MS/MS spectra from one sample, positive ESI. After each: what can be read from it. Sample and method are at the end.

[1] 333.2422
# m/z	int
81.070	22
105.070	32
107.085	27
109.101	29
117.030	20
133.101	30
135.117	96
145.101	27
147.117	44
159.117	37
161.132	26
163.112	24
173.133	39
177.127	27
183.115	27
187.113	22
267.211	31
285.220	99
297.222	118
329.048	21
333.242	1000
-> Ion C21H33O3+, likely [M+H]+ of C21H32O3; structure open. Class: Steroids and steroid derivatives. Estimated probability 0.89. It comes off at 3.8 min.
Fragment ions: 333.242: precursor; 297.222: C21H29O+; 285.220: C20H29O+; 267.211: C20H27+; 187.113: C13H15O+; 177.127: C12H17O+; 173.133: C13H17+; 163.112: C11H15O+; 161.132: C12H17+; 159.117: C12H15+; 147.117: C11H15+; 145.101: C11H13+; 135.117: C10H15+; 133.101: C10H13+; 109.101: C8H13+; 107.085: C8H11+; 105.070: C8H9+; 81.070: C6H9+
Ranked candidates for C21H32O3 [M+H]+: Alfaxalone, CC(=O)C1CCC2C3CCC4CC(O)CCC4(C)C3C(=O)CC12C: 30%; 5beta-dihydrodeoxycorticosterone, CC12CCC(=O)CC1CCC1C2CCC2(C)C(C(=O)CO)CCC12: 11%; CC12C=C(CO)C(=O)CC1CCC1C2CCC2(C)C1CCC2(C)O: 7%; CC12OCC34CCC5C(CCC6CC(O)CCC65C)C3(CCC14)O2: 3%; something else: 49%

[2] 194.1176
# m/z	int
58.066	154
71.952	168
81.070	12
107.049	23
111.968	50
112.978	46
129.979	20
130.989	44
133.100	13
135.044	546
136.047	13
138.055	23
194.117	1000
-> Ion C11H16NO2+, likely [M]+ of C11H16NO2; structure open. Estimated probability 0.81. It comes off at 3.5 min.
Fragment ions: 194.117: precursor; 138.055: C7H8NO2+; 135.044: C8H7O2+; 107.049: C7H7O+; 58.066: C3H8N+
Ranked candidates for C11H16NO2 [M]+: (4-carboxyphenyl)methyl-trimethylazanium, C[N+](C)(C)Cc1ccc(C(=O)O)cc1: 48%; (3-carboxyphenyl)methyl-trimethylazanium, C[N+](C)(C)Cc1cccc(C(=O)O)c1: 3%; something else: 49%

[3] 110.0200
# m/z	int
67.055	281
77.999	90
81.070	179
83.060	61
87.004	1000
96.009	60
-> Formula: undetermined. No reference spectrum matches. It comes off at 4.0 min.

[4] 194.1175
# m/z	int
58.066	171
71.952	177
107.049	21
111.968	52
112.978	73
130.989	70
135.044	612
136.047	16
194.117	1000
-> Ion C11H16NO2+, likely [M]+ of C11H16NO2; structure open. Estimated probability 0.81. It comes off at 3.8 min.
Fragment ions: 194.117: precursor; 135.044: C8H7O2+; 58.066: C3H8N+
Ranked candidates for C11H16NO2 [M]+: (4-carboxyphenyl)methyl-trimethylazanium, C[N+](C)(C)Cc1ccc(C(=O)O)cc1: 48%; (3-carboxyphenyl)methyl-trimethylazanium, C[N+](C)(C)Cc1cccc(C(=O)O)c1: 3%; something else: 49%

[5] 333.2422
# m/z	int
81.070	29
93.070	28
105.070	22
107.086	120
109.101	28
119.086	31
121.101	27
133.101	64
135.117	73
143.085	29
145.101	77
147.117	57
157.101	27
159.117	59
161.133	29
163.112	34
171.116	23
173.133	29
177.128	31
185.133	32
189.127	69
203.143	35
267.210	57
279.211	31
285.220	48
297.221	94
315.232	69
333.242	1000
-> Tentatively Alfaxalone, CC(=O)C1CCC2C3CCC4CC(O)CCC4(C)C3C(=O)CC12C or a related isomer (C21H32O3, [M+H]+). Estimated probability 0.63. It comes off at 4.0 min.
Fragment ions: 333.242: precursor; 315.232: C21H31O2+; 297.221: C21H29O+; 285.220: C20H29O+; 279.211: C21H27+; 267.210: C20H27+; 203.143: C14H19O+; 189.127: C13H17O+; 185.133: C14H17+; 177.128: C12H17O+; 173.133: C13H17+; 171.116: C13H15+; 163.112: C11H15O+; 161.133: C12H17+; 159.117: C12H15+; 157.101: C12H13+; 147.117: C11H15+; 145.101: C11H13+; 143.085: C11H11+; 135.117: C10H15+; 133.101: C10H13+; 121.101: C9H13+; 119.086: C9H11+; 109.101: C8H13+; 107.086: C8H11+; 105.070: C8H9+; 93.070: C7H9+; 81.070: C6H9+
Ranked candidates for C21H32O3 [M+H]+: Alfaxalone, CC(=O)C1CCC2C3CCC4CC(O)CCC4(C)C3C(=O)CC12C: 47%; CC(=O)C1CCC2C3CCC4CC(O)CCC4(C)C3C3OC3C12C: 6%; something else: 47%

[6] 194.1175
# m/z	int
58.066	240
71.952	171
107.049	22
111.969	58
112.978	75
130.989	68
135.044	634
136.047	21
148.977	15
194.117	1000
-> Ion C11H16NO2+, likely [M]+ of C11H16NO2; structure open. Estimated probability 0.81. It comes off at 4.0 min.
Fragment ions: 194.117: precursor; 135.044: C8H7O2+; 58.066: C3H8N+
Ranked candidates for C11H16NO2 [M]+: (4-carboxyphenyl)methyl-trimethylazanium, C[N+](C)(C)Cc1ccc(C(=O)O)cc1: 48%; (3-carboxyphenyl)methyl-trimethylazanium, C[N+](C)(C)Cc1cccc(C(=O)O)c1: 3%; something else: 49%

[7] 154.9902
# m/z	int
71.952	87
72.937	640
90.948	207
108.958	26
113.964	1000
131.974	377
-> Likely inorganic or metal-containing ion. Estimated probability 0.80. It comes off at 3.7 min.

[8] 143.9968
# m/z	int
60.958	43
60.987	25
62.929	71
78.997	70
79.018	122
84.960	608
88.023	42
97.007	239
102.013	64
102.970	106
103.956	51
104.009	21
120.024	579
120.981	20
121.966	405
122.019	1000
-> Likely inorganic or metal-containing ion. This scan alone may not settle the call. Estimated probability 0.78. It comes off at 4.0 min.

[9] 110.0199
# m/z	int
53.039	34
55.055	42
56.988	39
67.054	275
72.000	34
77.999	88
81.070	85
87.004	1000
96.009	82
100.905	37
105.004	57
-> Formula: undetermined. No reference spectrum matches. It comes off at 3.7 min.

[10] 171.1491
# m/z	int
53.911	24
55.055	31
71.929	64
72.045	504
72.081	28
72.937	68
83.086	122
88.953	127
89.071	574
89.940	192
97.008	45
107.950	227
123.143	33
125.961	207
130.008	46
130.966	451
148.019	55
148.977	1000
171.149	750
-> Best ion formula, uncertain: C9H19N2O+. Some main peaks are unassigned, so the spectrum may be mixed. It comes off at 3.7 min.

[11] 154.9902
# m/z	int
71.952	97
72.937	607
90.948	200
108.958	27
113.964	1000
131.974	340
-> Likely inorganic or metal-containing ion. Estimated probability 0.80. It comes off at 4.1 min.

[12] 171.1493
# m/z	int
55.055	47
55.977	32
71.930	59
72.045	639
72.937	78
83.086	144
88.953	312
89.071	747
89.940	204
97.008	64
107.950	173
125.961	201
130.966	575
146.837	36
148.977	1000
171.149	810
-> Best ion formula, uncertain: C9H19N2O+. It comes off at 3.5 min.

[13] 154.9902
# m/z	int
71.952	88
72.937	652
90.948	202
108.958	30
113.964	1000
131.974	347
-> Likely inorganic or metal-containing ion. Estimated probability 0.80. It comes off at 3.6 min.

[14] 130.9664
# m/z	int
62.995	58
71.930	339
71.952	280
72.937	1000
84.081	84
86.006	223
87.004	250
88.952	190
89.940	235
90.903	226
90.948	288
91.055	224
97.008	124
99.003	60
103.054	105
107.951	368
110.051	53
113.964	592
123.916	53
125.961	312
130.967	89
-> Likely inorganic or metal-containing ion. Estimated probability 0.80. It comes off at 3.8 min.

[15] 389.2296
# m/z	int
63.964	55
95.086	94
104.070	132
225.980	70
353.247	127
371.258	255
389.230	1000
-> Best ion formula, uncertain: C21H34NaO5+. This scan alone may not settle the call. It comes off at 3.7 min.

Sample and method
Source: Rattus norvegicus
Instrument: Q Exactive
Study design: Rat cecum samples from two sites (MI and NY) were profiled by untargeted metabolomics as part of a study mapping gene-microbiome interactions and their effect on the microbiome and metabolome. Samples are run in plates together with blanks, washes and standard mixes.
Sample metadata: material: cecum; setting: site MI; extract: 50% MeOH; method: C18 reverse phase, positive mode, Q Exactive
Data set: CMI - SEED - Cecum Metabolomics
Tags: rat, cecum, SEED, CMI
